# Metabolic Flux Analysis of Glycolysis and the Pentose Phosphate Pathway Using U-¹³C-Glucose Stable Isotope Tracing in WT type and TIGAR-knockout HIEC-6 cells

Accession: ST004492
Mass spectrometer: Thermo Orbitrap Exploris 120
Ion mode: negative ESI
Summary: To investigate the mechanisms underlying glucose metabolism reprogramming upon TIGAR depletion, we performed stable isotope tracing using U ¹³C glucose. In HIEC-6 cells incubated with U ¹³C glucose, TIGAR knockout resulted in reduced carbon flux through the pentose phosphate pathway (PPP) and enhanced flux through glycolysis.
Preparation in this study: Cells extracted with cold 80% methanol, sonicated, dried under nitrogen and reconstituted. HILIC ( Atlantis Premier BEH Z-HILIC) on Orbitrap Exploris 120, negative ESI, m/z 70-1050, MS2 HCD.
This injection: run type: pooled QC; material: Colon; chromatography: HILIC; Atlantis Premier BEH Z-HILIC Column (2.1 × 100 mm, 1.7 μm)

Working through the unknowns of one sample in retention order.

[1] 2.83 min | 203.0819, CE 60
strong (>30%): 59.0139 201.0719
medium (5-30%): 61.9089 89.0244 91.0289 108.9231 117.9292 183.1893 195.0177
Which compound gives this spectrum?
Unassigned. The spectrum may be mixed.

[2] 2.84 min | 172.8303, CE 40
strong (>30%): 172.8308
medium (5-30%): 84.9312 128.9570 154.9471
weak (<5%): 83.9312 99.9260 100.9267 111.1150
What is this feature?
Likely inorganic or metal-containing ion.

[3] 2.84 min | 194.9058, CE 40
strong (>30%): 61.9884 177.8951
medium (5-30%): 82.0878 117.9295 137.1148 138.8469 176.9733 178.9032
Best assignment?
Likely inorganic or metal-containing ion.
